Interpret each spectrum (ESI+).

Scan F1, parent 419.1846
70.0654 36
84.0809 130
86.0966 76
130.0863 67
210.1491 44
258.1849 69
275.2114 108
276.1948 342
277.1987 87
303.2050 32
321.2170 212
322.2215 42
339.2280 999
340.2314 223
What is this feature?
Precursor loses SO3 to 339.2280. By mass alone: 86.0966 C5H12N+, 84.0809 C5H10N+. Tentative formulas, best first: C18H31N2O7S+ (score 0.09, explains 84%). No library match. Retention time: 2.0 min.

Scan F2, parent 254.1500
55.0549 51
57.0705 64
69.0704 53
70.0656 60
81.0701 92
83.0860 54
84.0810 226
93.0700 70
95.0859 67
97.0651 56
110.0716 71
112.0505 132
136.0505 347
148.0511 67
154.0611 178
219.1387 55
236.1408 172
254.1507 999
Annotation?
Precursor loses H2O to 236.1408. Ion formula probably C12H20N3O3+. This scan alone may not settle the call. Estimated probability 0.81. Retention time: 2.1 min.

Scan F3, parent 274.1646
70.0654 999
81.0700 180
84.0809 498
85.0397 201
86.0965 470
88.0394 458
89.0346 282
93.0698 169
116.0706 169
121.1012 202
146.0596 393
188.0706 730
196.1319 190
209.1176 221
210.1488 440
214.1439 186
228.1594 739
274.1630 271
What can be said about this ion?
Precursor loses CH2O2 to 228.1594, C2H4O2 to 214.1439, CH2O2 + H2O to 210.1488. Ion formula probably C13H24NO5+. Estimated probability 0.79. Retention time: 1.9 min.

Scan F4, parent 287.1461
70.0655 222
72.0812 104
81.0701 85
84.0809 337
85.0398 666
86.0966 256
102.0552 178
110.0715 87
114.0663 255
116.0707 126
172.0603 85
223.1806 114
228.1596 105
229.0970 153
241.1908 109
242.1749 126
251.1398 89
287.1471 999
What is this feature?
By mass alone: 86.0966 C5H12N+, 85.0398 C3H5N2O+, 84.0809 C5H10N+. Commonly read as 86.0966 (leucine or isoleucine immonium), 84.0809 (lysine or pipecolate immonium), though other structures fit. No formula scored well. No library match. Retention time: 2.1 min.

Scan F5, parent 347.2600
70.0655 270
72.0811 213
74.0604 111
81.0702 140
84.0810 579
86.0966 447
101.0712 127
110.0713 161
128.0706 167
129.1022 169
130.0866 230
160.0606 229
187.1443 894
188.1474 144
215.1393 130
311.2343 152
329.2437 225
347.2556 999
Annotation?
By mass alone: 86.0966 C5H12N+, 84.0810 C5H10N+, 70.0655 C4H8N+. Commonly read as 86.0966 (leucine or isoleucine immonium), 84.0810 (lysine or pipecolate immonium), 70.0655 (proline immonium), though other structures fit. No formula scored well. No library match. Retention time: 2.2 min.

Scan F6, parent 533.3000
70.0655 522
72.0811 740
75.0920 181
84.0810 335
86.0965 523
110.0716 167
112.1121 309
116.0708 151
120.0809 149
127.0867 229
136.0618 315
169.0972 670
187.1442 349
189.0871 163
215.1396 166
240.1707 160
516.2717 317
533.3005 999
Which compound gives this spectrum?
Precursor loses NH3 to 516.2717. By mass alone: 86.0965 C5H12N+, 72.0811 C4H10N+, 70.0655 C4H8N+. Commonly read as 86.0965 (leucine or isoleucine immonium), 70.0655 (proline immonium), though other structures fit. Tentative formulas, best first: C32H41N2O5+ (score 0.64, explains 95%); C22H39F2N8O5+ (score 0.32, explains 100%). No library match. Retention time: 2.2 min.

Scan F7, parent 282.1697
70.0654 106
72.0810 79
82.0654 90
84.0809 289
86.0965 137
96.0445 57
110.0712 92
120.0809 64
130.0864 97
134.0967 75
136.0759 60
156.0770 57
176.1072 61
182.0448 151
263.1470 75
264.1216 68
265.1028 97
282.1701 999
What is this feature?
C15H24NO4+; most likely C15H23NO4 as [M+H]+. No structure assigned. Estimated probability 0.71. Retention time: 1.9 min.

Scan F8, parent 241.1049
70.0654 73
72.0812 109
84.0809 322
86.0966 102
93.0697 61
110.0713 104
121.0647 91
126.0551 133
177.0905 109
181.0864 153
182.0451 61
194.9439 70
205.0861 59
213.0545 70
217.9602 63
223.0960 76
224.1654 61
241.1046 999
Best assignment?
By mass alone: 86.0966 C5H12N+, 84.0809 C5H10N+, 72.0812 C4H10N+. Commonly read as 86.0966 (leucine or isoleucine immonium), 84.0809 (lysine or pipecolate immonium), though other structures fit. No formula scored well. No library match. Retention time: 2.1 min.

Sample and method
Source: Mus musculus
Mass spectrometer: Q Exactive
Preparation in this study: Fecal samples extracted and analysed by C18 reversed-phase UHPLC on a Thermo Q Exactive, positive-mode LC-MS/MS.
Medium: regular chow diet
Time: before sleep disruption
Material: feces
Strain: C57BL/6N
Latitude and longitude as deposited: 42.06 N, 87.67 W
Method: C18 RP UHPLC, Q Exactive, positive mode
Treatment: sleep disruption
Project: ONR MouseStudy
Repository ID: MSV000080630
